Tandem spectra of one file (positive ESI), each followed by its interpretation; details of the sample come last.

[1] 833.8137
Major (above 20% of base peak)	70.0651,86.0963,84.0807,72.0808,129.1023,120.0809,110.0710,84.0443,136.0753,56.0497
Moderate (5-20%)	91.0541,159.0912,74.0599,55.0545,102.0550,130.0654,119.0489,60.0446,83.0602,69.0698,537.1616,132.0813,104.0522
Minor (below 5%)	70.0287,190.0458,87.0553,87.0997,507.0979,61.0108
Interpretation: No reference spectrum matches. No confident formula. Small ions: 159.0912 C10H11N2+, 136.0753 C8H10NO+, 132.0813 C9H10N+, 130.0654 C9H8N+, 129.1023 C6H13N2O+, 120.0809 C8H10N+, 110.0710 C5H8N3+, 102.0550 C4H8NO2+, 91.0541 C7H7+, 86.0963 C5H12N+, 84.0807 C5H10N+, 84.0443 C4H6NO+, 83.0602 C4H7N2+, 74.0599 C3H8NO+, 72.0808 C4H10N+, 70.0651 C4H8N+, 69.0698 C5H9+, 60.0446 C2H6NO+, 56.0497 C3H6N+, 55.0545 C4H7+. It comes off at 299 s.

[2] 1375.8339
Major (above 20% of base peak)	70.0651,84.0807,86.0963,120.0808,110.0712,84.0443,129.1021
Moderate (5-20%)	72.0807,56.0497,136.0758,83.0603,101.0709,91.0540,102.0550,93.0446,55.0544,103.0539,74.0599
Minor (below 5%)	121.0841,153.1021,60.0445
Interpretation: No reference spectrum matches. No confident formula. Small ions: 136.0758 C8H10NO+, 129.1021 C6H13N2O+, 120.0808 C8H10N+, 110.0712 C5H8N3+, 103.0539 C8H7+, 102.0550 C4H8NO2+, 101.0709 C4H9N2O+, 93.0446 C5H5N2+, 91.0540 C7H7+, 86.0963 C5H12N+, 84.0807 C5H10N+, 84.0443 C4H6NO+, 83.0603 C4H7N2+, 74.0599 C3H8NO+, 72.0807 C4H10N+, 70.0651 C4H8N+, 56.0497 C3H6N+, 55.0544 C4H7+. It comes off at 300 s.

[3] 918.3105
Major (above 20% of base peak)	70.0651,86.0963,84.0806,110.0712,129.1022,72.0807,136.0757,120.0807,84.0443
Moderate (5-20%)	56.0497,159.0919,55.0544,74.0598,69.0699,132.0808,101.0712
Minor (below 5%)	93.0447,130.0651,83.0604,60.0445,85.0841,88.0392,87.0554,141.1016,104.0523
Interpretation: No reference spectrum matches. No confident formula. Small ions: 159.0919 C10H11N2+, 136.0757 C8H10NO+, 132.0808 C9H10N+, 129.1022 C6H13N2O+, 120.0807 C8H10N+, 110.0712 C5H8N3+, 101.0712 C4H9N2O+, 86.0963 C5H12N+, 84.0806 C5H10N+, 84.0443 C4H6NO+, 74.0598 C3H8NO+, 72.0807 C4H10N+, 70.0651 C4H8N+, 69.0699 C5H9+, 56.0497 C3H6N+, 55.0544 C4H7+. It comes off at 301 s.

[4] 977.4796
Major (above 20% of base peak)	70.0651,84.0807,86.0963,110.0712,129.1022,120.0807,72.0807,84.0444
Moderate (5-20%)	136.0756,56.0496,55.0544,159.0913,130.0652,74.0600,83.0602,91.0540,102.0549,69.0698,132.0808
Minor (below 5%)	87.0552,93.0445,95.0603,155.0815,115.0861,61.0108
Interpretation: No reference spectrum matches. No confident formula. Small ions: 159.0913 C10H11N2+, 136.0756 C8H10NO+, 132.0808 C9H10N+, 130.0652 C9H8N+, 129.1022 C6H13N2O+, 120.0807 C8H10N+, 110.0712 C5H8N3+, 102.0549 C4H8NO2+, 91.0540 C7H7+, 86.0963 C5H12N+, 84.0807 C5H10N+, 84.0444 C4H6NO+, 83.0602 C4H7N2+, 74.0600 C3H8NO+, 72.0807 C4H10N+, 70.0651 C4H8N+, 69.0698 C5H9+, 56.0496 C3H6N+, 55.0544 C4H7+. It comes off at 301 s.

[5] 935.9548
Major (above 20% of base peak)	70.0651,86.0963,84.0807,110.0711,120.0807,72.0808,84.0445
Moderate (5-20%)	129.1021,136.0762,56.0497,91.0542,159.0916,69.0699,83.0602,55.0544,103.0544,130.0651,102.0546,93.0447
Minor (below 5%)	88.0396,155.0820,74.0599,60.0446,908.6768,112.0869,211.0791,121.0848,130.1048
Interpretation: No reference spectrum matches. No confident formula. Small ions: 159.0916 C10H11N2+, 136.0762 C8H10NO+, 130.0651 C9H8N+, 129.1021 C6H13N2O+, 120.0807 C8H10N+, 110.0711 C5H8N3+, 103.0544 C8H7+, 102.0546 C4H8NO2+, 93.0447 C5H5N2+, 91.0542 C7H7+, 86.0963 C5H12N+, 84.0807 C5H10N+, 84.0445 C4H6NO+, 83.0602 C4H7N2+, 72.0808 C4H10N+, 70.0651 C4H8N+, 69.0699 C5H9+, 56.0497 C3H6N+, 55.0544 C4H7+. It comes off at 303 s.

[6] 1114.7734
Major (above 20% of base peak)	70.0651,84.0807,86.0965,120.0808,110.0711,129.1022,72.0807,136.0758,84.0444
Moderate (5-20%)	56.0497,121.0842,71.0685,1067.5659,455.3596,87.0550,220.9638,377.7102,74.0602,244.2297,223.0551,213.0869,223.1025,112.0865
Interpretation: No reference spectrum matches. No confident formula. Small ions: 136.0758 C8H10NO+, 129.1022 C6H13N2O+, 120.0808 C8H10N+, 112.0865 C5H10N3+, 110.0711 C5H8N3+, 87.0550 C3H7N2O+, 86.0965 C5H12N+, 84.0807 C5H10N+, 84.0444 C4H6NO+, 74.0602 C3H8NO+, 72.0807 C4H10N+, 70.0651 C4H8N+, 56.0497 C3H6N+. It comes off at 303 s.

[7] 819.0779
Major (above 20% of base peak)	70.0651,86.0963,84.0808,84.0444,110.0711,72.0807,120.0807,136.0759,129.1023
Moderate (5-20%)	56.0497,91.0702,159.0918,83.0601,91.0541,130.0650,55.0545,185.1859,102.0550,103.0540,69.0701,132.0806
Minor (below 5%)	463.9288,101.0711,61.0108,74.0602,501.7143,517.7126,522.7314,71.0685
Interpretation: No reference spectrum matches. No confident formula. Small ions: 159.0918 C10H11N2+, 136.0759 C8H10NO+, 132.0806 C9H10N+, 130.0650 C9H8N+, 129.1023 C6H13N2O+, 120.0807 C8H10N+, 110.0711 C5H8N3+, 103.0540 C8H7+, 102.0550 C4H8NO2+, 91.0541 C7H7+, 86.0963 C5H12N+, 84.0808 C5H10N+, 84.0444 C4H6NO+, 83.0601 C4H7N2+, 72.0807 C4H10N+, 70.0651 C4H8N+, 69.0701 C5H9+, 56.0497 C3H6N+, 55.0545 C4H7+. It comes off at 304 s.

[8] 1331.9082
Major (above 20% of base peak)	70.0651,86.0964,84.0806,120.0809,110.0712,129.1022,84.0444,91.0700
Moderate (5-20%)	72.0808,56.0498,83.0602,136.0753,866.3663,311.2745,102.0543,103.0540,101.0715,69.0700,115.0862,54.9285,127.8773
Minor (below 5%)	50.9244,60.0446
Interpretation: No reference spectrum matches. No confident formula. Small ions: 136.0753 C8H10NO+, 129.1022 C6H13N2O+, 120.0809 C8H10N+, 115.0862 C5H11N2O+, 110.0712 C5H8N3+, 103.0540 C8H7+, 102.0543 C4H8NO2+, 86.0964 C5H12N+, 84.0806 C5H10N+, 84.0444 C4H6NO+, 83.0602 C4H7N2+, 72.0808 C4H10N+, 70.0651 C4H8N+, 69.0700 C5H9+, 56.0498 C3H6N+. It comes off at 304 s.

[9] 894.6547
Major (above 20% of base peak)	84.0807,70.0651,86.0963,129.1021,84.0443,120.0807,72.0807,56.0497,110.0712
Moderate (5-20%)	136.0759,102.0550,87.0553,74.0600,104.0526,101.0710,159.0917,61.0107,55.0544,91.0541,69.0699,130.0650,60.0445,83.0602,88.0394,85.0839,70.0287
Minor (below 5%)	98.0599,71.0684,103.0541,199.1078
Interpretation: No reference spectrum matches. No confident formula. Small ions: 159.0917 C10H11N2+, 136.0759 C8H10NO+, 130.0650 C9H8N+, 129.1021 C6H13N2O+, 120.0807 C8H10N+, 110.0712 C5H8N3+, 102.0550 C4H8NO2+, 101.0710 C4H9N2O+, 91.0541 C7H7+, 88.0394 C3H6NO2+, 87.0553 C3H7N2O+, 86.0963 C5H12N+, 84.0807 C5H10N+, 84.0443 C4H6NO+, 83.0602 C4H7N2+, 74.0600 C3H8NO+, 72.0807 C4H10N+, 70.0651 C4H8N+, 70.0287 C3H4NO+, 69.0699 C5H9+, 60.0445 C2H6NO+, 56.0497 C3H6N+, 55.0544 C4H7+. It comes off at 305 s.

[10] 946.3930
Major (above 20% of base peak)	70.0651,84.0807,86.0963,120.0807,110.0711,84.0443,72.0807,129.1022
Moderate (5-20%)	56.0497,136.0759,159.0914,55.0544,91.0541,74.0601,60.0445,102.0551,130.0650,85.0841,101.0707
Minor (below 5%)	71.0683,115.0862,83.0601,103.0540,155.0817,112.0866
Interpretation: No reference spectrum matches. No confident formula. Small ions: 159.0914 C10H11N2+, 136.0759 C8H10NO+, 130.0650 C9H8N+, 129.1022 C6H13N2O+, 120.0807 C8H10N+, 110.0711 C5H8N3+, 102.0551 C4H8NO2+, 101.0707 C4H9N2O+, 91.0541 C7H7+, 86.0963 C5H12N+, 84.0807 C5H10N+, 84.0443 C4H6NO+, 74.0601 C3H8NO+, 72.0807 C4H10N+, 70.0651 C4H8N+, 60.0445 C2H6NO+, 56.0497 C3H6N+, 55.0544 C4H7+. It comes off at 305 s.

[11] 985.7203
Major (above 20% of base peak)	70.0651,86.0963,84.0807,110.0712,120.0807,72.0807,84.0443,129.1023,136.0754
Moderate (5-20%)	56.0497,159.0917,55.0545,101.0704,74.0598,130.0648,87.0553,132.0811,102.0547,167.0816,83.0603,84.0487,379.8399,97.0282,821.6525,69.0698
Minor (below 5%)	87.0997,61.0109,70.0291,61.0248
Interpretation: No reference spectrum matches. No confident formula. Small ions: 167.0816 C8H11N2O2+, 159.0917 C10H11N2+, 136.0754 C8H10NO+, 132.0811 C9H10N+, 130.0648 C9H8N+, 129.1023 C6H13N2O+, 120.0807 C8H10N+, 110.0712 C5H8N3+, 102.0547 C4H8NO2+, 101.0704 C4H9N2O+, 97.0282 C5H5O2+, 87.0553 C3H7N2O+, 86.0963 C5H12N+, 84.0807 C5H10N+, 84.0443 C4H6NO+, 83.0603 C4H7N2+, 74.0598 C3H8NO+, 72.0807 C4H10N+, 70.0651 C4H8N+, 69.0698 C5H9+, 56.0497 C3H6N+, 55.0545 C4H7+. It comes off at 305 s.

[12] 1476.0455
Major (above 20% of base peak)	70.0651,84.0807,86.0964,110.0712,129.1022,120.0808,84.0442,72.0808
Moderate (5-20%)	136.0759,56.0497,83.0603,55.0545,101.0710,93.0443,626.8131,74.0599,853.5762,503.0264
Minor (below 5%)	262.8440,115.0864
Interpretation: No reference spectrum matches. No confident formula. Small ions: 136.0759 C8H10NO+, 129.1022 C6H13N2O+, 120.0808 C8H10N+, 110.0712 C5H8N3+, 101.0710 C4H9N2O+, 93.0443 C5H5N2+, 86.0964 C5H12N+, 84.0807 C5H10N+, 84.0442 C4H6NO+, 83.0603 C4H7N2+, 74.0599 C3H8NO+, 72.0808 C4H10N+, 70.0651 C4H8N+, 56.0497 C3H6N+, 55.0545 C4H7+. It comes off at 307 s.

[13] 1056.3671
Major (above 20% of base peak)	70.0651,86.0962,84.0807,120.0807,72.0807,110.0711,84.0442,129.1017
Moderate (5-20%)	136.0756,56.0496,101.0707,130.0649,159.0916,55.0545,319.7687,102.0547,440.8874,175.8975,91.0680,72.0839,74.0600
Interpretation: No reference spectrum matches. No confident formula. Small ions: 159.0916 C10H11N2+, 136.0756 C8H10NO+, 130.0649 C9H8N+, 120.0807 C8H10N+, 110.0711 C5H8N3+, 102.0547 C4H8NO2+, 101.0707 C4H9N2O+, 86.0962 C5H12N+, 84.0807 C5H10N+, 84.0442 C4H6NO+, 74.0600 C3H8NO+, 72.0807 C4H10N+, 70.0651 C4H8N+, 56.0496 C3H6N+, 55.0545 C4H7+. It comes off at 308 s.

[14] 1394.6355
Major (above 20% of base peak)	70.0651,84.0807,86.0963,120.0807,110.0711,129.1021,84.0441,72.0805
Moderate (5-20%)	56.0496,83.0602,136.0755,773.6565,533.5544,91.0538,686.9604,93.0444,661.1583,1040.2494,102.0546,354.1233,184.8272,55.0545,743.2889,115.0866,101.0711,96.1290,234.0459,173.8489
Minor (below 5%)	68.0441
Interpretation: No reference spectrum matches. No confident formula. Small ions: 136.0755 C8H10NO+, 129.1021 C6H13N2O+, 120.0807 C8H10N+, 115.0866 C5H11N2O+, 110.0711 C5H8N3+, 102.0546 C4H8NO2+, 101.0711 C4H9N2O+, 93.0444 C5H5N2+, 91.0538 C7H7+, 86.0963 C5H12N+, 84.0807 C5H10N+, 84.0441 C4H6NO+, 83.0602 C4H7N2+, 72.0805 C4H10N+, 70.0651 C4H8N+, 56.0496 C3H6N+, 55.0545 C4H7+. It comes off at 308 s.

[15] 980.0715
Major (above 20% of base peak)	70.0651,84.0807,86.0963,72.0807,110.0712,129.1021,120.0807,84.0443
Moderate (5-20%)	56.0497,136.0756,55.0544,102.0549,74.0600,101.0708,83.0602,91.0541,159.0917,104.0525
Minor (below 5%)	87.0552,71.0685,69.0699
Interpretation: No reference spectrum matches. No confident formula. Small ions: 159.0917 C10H11N2+, 136.0756 C8H10NO+, 129.1021 C6H13N2O+, 120.0807 C8H10N+, 110.0712 C5H8N3+, 102.0549 C4H8NO2+, 101.0708 C4H9N2O+, 91.0541 C7H7+, 86.0963 C5H12N+, 84.0807 C5H10N+, 84.0443 C4H6NO+, 83.0602 C4H7N2+, 74.0600 C3H8NO+, 72.0807 C4H10N+, 70.0651 C4H8N+, 56.0497 C3H6N+, 55.0544 C4H7+. It comes off at 308 s.

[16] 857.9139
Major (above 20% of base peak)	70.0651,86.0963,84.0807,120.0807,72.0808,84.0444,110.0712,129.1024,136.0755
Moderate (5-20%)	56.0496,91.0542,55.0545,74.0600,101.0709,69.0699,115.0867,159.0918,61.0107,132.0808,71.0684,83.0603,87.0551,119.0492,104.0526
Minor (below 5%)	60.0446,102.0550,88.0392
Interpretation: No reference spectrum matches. No confident formula. Small ions: 159.0918 C10H11N2+, 136.0755 C8H10NO+, 132.0808 C9H10N+, 129.1024 C6H13N2O+, 120.0807 C8H10N+, 115.0867 C5H11N2O+, 110.0712 C5H8N3+, 101.0709 C4H9N2O+, 91.0542 C7H7+, 87.0551 C3H7N2O+, 86.0963 C5H12N+, 84.0807 C5H10N+, 84.0444 C4H6NO+, 83.0603 C4H7N2+, 74.0600 C3H8NO+, 72.0808 C4H10N+, 70.0651 C4H8N+, 69.0699 C5H9+, 56.0496 C3H6N+, 55.0545 C4H7+. It comes off at 309 s.

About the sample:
Species: Mus musculus
MS platform: Q Exactive
Sample metadata: material: ileum; extract: 70% methanol
Project: BAAT knockout mouse metabolome
Keywords: Mouse, bile acid, BAAT
MassIVE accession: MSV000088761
